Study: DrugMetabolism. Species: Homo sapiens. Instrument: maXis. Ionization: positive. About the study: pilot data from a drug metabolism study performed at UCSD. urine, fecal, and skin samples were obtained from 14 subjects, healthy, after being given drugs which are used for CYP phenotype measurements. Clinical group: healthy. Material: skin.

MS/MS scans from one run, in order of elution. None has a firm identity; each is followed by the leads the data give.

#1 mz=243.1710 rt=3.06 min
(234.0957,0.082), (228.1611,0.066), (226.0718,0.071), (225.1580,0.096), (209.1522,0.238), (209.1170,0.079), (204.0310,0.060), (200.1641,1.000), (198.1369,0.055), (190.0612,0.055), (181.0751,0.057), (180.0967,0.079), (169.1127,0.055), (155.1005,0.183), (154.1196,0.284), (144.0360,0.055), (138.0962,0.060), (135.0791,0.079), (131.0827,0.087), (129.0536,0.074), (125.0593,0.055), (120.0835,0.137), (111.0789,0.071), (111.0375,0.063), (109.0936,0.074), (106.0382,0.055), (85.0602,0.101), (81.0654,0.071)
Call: Mass differences fit HNCO to 200.1641. Candidate ion formulas, none certain: C12H23N2O3+ (score 0.36, explains 31%).

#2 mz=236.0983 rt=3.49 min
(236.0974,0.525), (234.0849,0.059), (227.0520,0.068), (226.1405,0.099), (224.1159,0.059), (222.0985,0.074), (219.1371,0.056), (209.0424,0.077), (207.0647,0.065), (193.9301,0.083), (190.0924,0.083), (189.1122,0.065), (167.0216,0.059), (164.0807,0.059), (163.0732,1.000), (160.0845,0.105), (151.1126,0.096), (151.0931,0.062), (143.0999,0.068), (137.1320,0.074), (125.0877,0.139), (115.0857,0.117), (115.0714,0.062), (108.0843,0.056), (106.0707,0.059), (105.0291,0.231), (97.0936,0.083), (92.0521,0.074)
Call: Low-mass fragments fit 115.0857 C5H11N2O+.

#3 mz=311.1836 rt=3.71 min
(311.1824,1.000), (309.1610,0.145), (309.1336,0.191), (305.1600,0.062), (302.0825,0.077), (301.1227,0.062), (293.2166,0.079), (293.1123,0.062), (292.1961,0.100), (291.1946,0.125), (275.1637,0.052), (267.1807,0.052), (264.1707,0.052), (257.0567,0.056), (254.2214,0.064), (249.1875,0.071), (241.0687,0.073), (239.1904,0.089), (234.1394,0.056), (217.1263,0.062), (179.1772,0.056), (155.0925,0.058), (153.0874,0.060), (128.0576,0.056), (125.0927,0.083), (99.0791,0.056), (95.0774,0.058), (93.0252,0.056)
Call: Best ion formula, uncertain: C17H27O5+. This scan alone may not settle the call.

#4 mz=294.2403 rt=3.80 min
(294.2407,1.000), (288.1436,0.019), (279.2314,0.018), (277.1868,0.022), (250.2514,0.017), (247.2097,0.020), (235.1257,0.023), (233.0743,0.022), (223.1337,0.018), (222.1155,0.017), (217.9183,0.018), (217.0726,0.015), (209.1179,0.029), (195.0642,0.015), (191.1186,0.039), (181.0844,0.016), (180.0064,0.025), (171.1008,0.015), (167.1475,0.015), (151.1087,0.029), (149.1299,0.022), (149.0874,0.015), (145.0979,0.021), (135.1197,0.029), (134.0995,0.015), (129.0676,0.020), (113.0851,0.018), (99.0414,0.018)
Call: Best ion formula, uncertain: C16H33NNaO2+. This ion alone may not settle the call.

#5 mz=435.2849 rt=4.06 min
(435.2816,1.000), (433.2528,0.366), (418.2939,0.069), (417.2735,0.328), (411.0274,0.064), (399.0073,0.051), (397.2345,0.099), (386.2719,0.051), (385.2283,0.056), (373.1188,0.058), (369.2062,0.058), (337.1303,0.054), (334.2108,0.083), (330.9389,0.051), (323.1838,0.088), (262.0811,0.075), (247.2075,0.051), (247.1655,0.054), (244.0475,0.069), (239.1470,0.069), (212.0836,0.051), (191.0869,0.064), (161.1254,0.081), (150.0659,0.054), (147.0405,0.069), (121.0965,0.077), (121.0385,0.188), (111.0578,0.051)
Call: Mass differences fit H2O to 417.2735.

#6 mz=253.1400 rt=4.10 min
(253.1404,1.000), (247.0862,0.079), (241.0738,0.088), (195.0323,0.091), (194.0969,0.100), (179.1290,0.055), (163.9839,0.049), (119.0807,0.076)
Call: Ion formula C12H22NaO4+; adduct and structure open. This ion alone may not settle the call.

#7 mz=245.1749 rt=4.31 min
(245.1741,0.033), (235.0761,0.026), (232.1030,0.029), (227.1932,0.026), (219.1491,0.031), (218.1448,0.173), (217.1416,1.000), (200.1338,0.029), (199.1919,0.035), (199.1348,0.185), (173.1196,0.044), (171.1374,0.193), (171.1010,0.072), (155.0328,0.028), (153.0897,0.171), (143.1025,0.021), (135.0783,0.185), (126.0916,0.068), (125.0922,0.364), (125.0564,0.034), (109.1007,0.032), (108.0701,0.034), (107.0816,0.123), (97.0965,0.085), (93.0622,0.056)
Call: Ion formula C13H25O4+; adduct and structure open. This scan alone may not settle the call.

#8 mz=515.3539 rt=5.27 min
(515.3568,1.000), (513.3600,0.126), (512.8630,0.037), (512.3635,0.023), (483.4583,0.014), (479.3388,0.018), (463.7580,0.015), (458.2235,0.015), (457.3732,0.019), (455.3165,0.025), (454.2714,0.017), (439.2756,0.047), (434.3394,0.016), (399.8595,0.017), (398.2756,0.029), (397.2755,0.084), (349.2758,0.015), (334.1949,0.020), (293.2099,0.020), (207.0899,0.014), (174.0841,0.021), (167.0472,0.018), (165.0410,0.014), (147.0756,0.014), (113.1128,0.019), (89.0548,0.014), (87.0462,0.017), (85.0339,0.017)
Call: No annotation.

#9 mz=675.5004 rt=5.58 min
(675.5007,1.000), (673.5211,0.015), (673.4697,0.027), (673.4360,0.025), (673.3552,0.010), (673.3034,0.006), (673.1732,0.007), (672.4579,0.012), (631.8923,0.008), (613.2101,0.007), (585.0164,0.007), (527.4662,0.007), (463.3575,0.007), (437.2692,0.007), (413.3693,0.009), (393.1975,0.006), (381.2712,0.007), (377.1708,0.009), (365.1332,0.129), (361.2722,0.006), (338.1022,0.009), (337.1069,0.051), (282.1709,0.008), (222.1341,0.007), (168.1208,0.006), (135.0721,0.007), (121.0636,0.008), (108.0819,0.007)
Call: Best ion formula, uncertain: C35H72NaO10+. This ion alone may not settle the call.

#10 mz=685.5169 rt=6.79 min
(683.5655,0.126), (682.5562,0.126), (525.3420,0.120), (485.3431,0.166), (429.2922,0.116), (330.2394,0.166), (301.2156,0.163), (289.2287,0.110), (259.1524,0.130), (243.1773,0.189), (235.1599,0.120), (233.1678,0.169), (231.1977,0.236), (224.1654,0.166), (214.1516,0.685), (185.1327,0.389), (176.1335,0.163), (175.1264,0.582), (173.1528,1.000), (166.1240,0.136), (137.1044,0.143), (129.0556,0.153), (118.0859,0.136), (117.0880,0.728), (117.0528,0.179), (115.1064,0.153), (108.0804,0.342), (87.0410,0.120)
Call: Low-mass fragments fit 118.0859 C5H12NO2+, 117.0528 C5H9O3+.
